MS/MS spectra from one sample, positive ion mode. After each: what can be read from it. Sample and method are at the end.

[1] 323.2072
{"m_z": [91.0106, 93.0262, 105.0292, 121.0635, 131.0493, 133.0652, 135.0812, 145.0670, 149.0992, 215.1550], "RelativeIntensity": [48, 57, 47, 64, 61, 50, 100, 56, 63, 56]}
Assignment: No confident formula. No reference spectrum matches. RT 189 s.

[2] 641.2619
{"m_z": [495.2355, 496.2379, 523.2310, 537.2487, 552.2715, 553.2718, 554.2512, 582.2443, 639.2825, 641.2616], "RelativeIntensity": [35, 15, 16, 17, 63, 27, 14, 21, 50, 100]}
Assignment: No confident formula. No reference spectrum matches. RT 235 s.

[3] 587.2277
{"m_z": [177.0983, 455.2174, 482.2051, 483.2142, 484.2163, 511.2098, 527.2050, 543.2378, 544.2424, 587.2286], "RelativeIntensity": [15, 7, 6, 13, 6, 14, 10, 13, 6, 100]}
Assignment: Losses from the precursor: CO2 to 543.2378, C2H4O2 to 527.2050. No confident formula. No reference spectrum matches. RT 217 s.

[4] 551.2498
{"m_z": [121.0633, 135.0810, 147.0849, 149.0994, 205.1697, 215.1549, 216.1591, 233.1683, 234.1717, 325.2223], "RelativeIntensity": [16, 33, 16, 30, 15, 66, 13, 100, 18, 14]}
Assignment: Small ions: 135.0810 C9H11O+. No confident formula. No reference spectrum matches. RT 197 s.

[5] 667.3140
{"m_z": [505.2185, 519.2368, 533.2155, 536.2401, 587.2294, 607.2913, 608.2933, 619.2529, 637.2598, 667.3140], "RelativeIntensity": [3, 5, 4, 5, 8, 27, 12, 5, 6, 100], "annotation": ["", "C31H35O7+", "C29H31N3O7+•", "C29H34N3O7+", "C35H31N4O5+ loss of C3H12O2", "C36H39N4O5+ loss of C2H4O2", "", "", "", "C38H43N4O7+ (precursor)"]}
Assignment: Tentative composition C38H43N4O7+. RT 231 s.

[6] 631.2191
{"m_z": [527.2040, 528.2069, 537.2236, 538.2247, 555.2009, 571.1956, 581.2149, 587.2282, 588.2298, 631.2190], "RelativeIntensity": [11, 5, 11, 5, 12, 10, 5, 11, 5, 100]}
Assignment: C36H31N4O7+; most likely C36H30N4O7 as [M+H]+. No structure assigned. RT 233 s.

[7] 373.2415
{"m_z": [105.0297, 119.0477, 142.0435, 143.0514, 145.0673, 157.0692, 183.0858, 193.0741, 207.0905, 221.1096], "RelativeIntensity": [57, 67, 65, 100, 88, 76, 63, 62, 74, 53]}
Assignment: No confident formula. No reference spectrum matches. RT 220 s.

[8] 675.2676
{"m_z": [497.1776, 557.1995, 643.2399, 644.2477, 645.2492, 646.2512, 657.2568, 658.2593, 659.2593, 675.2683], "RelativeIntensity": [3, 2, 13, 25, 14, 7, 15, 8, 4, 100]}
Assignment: Losses from the precursor: H2O to 657.2568, CH4O to 643.2399. No confident formula. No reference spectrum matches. RT 177 s.

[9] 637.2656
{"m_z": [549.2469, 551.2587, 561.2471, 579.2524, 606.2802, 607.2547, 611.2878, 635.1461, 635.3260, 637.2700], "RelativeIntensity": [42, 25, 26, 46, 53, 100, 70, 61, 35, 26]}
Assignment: Tentative composition C36H37N4O7+. This scan alone may not settle the call. RT 253 s.

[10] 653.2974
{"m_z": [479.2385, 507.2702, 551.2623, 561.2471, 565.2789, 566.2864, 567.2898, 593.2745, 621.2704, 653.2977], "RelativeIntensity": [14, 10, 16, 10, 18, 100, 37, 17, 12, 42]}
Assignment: C37H41N4O7+; most likely C37H40N4O7 as [M+H]+. No structure assigned. RT 252 s.

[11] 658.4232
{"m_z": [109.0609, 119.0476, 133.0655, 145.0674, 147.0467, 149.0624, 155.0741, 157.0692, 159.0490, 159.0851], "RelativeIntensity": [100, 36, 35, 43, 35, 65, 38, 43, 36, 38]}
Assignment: No confident formula. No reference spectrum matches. RT 238 s.

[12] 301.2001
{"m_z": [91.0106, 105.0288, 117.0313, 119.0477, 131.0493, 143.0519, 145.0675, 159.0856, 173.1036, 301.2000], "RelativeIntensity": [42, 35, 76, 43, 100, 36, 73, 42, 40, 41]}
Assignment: Small ions: 173.1036 C6H13N4O2+. No confident formula. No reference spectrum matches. RT 205 s.

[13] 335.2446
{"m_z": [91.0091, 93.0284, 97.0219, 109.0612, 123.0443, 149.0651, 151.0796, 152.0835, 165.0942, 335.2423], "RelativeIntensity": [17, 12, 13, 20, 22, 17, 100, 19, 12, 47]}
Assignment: Small ions: 123.0443 C7H7O2+. No confident formula. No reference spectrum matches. RT 227 s.

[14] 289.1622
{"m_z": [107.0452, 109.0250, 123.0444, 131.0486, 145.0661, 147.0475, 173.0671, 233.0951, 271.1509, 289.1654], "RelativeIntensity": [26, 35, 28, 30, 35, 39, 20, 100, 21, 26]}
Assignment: Losses from the precursor: H2O to 271.1509. No confident formula. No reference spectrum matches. RT 161 s.

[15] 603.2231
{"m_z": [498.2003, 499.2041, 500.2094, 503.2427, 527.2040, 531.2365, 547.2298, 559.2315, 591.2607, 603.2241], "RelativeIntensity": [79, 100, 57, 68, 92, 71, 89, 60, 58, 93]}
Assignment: Losses from the precursor: CO2 to 559.2315. No confident formula. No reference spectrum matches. RT 234 s.

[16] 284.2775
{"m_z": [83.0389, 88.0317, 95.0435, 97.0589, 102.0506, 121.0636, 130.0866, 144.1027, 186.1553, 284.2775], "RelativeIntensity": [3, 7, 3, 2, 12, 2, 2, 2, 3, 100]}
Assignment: No confident formula. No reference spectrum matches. RT 245 s.

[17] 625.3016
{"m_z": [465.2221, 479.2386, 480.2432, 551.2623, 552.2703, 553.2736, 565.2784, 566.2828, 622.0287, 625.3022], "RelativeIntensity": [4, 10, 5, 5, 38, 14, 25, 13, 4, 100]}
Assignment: Tentative composition C36H41N4O6+. This scan alone may not settle the call. RT 233 s.

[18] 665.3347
{"m_z": [533.2513, 534.2559, 593.2758, 594.2795, 595.2836, 605.3131, 606.3146, 607.3186, 633.3043, 665.3349], "RelativeIntensity": [9, 3, 19, 8, 2, 24, 10, 2, 2, 100], "annotation": ["C30H35N3O6+•", "", "C35H37N4O5+ loss of C4H8O", "", "", "C37H41N4O4+ loss of C2H4O2", "", "", "", "C39H45N4O6+ (precursor)"]}
Assignment: Tentative composition C39H45N4O6+. RT 259 s.
Candidates for C39H44N4O6 [M+H]+, with the chance of each: CC=CCOC(=O)CCC1C2=C3c4[nH]c(c(C)c4C(=O)C3C(=O)OC)C=c3[nH]c(c(C=O)c3CC)=Cc3[nH]c(c(C)c3CC)C=C(N2)C1C: 0.14; C=CC1=C2C=c3[nH]c(c(CC)c3C)=Cc3[nH]c4c(c3C)C(=O)C(C(=O)OC)C4=C3NC(=CC(=C1C)[NH+]2[O-])C(C)C3CCC(=O)OCC=CC: 0.07; C=Cc1c2[nH]c(c1C)C=C1NC(=C3C4=C(C(=O)C3C(=O)OC)C(C)=C(C=c3[nH]c(c(C)c3CC)=C2)[NH+]4[O-])C(CCC(=O)OCC=CC)C1C: 0.06; C=Cc1c2[nH]c(c1C)C=C1C(C)C(CCC(=O)OCC=CC)C(=C3c4[nH]c(c(C)c4C(=O)C3C(=O)OC)C=c3[nH]c(c(C)c3CC)=C2)[NH+]1[O-]: 0.04; not listed: 0.69

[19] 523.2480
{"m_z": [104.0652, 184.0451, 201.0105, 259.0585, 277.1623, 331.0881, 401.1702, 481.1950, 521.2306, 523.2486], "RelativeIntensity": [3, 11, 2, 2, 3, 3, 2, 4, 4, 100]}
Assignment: No confident formula. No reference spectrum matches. RT 168 s.

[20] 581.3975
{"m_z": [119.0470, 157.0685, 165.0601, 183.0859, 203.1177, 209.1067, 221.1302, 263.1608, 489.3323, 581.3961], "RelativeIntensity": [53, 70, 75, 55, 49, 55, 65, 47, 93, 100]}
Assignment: No confident formula. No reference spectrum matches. RT 251 s.

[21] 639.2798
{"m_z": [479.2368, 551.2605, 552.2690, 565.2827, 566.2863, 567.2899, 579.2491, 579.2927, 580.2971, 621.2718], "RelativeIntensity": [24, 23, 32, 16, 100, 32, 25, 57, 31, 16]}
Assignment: Tentative composition C36H39N4O7+. This scan alone may not settle the call. RT 249 s.

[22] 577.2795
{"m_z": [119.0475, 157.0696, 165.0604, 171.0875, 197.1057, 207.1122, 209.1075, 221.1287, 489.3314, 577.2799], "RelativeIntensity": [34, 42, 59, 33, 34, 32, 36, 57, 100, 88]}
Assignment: Small ions: 171.0875 C6H11N4O2+. No confident formula. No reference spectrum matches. RT 246 s.

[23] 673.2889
{"m_z": [109.0611, 149.0629, 184.0455, 404.1880, 492.2081, 549.2115, 581.2384, 613.2654, 641.2616, 642.2640], "RelativeIntensity": [20, 24, 27, 31, 23, 22, 36, 43, 100, 39], "annotation": ["C2H9N2O3+", "", "C4H10NO7+", "C28H24N2O+•", "C34H26N3O+", "C31H33O9+", "C33H33N4O6+ loss of C3H8O3", "C34H37N4O7+ loss of C2H4O2", "C35H37N4O8+ loss of CH4O", ""]}
Assignment: C36H41N4O9+; most likely C36H40N4O9 as [M+H]+. No structure assigned. RT 213 s.

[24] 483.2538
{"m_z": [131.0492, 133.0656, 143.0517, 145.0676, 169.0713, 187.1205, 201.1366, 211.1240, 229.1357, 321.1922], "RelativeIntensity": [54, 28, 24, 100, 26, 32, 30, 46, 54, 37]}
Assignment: No confident formula. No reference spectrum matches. RT 168 s.

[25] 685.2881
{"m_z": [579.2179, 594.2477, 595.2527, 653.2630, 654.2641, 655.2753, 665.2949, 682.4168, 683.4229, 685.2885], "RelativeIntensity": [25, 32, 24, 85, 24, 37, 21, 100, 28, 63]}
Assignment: Tentative composition C37H41N4O9+. This scan alone may not settle the call. RT 227 s.

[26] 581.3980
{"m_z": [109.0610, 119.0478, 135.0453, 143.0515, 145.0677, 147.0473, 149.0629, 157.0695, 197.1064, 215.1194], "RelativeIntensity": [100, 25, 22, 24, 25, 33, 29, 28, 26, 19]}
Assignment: No confident formula. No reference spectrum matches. RT 228 s.

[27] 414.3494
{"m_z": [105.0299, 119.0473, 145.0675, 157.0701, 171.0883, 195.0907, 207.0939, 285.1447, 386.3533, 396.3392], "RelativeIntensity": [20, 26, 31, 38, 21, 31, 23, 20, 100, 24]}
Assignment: Losses from the precursor: H2O to 396.3392, CO to 386.3533. No confident formula. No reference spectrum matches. RT 244 s.

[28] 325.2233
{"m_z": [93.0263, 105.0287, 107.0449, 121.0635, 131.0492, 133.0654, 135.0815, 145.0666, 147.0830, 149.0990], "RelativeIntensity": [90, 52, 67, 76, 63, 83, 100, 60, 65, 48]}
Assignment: No confident formula. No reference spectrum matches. RT 183 s.

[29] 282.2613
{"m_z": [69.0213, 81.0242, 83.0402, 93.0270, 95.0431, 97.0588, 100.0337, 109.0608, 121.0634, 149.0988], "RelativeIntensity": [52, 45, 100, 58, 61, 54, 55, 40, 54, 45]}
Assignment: No confident formula. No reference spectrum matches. RT 233 s.

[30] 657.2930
{"m_z": [511.2639, 537.2468, 538.2524, 553.2773, 581.2744, 597.2701, 598.2749, 613.3019, 614.3054, 625.2660], "RelativeIntensity": [34, 76, 50, 36, 49, 79, 50, 100, 43, 67], "annotation": ["", "", "", "", "C34H37N4O5+ loss of C2H4O3", "C34H37N4O6+ loss of C2H4O2", "", "C35H41N4O6+ loss of CO2", "", "C35H37N4O7+ loss of CH4O"]}
Assignment: Tentative composition C36H41N4O8+. This ion alone may not settle the call. RT 243 s.

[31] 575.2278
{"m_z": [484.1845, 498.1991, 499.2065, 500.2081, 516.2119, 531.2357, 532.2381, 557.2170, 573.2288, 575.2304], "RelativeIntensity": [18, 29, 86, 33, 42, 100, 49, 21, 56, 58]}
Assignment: Losses from the precursor: H2O to 557.2170, CO2 to 531.2357. No confident formula. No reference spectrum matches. RT 217 s.

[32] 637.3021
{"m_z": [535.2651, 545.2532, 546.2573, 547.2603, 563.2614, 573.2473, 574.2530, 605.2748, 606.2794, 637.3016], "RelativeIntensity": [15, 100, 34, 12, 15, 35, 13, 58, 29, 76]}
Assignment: C37H41N4O6+; most likely C37H40N4O6 as [M+H]+. No structure assigned. RT 257 s.

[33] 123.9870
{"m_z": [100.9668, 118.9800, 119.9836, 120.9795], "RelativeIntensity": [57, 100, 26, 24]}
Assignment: Reads as inorganic or metal-containing ion. RT 13 s.

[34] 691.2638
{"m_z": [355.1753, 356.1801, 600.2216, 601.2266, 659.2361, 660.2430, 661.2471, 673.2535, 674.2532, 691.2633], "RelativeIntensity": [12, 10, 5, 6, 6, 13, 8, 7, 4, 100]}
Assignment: Losses from the precursor: H2O to 673.2535, CH4O to 659.2361. Formula candidates: C32H40FN4O12+, score 0.57; C38H40N2NaO9+, score 0.35. Top candidate: [M+H]+ of C32H39FN4O12. Under C32H40FN4O12+: assigned ions: 673.2535 C32H38FN4O11+, 659.2361 C31H36FN4O11+, 356.1801 C25H23FN+. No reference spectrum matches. RT 175 s.

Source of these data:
Organism: Pseudo-nitzschia multistriata
MS platform: impact HD
Preparation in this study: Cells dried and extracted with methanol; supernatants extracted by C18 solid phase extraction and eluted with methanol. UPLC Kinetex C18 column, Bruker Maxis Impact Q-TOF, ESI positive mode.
Material: cells (endometabolome)
Data set: Pseudo-nitzschia multistriata
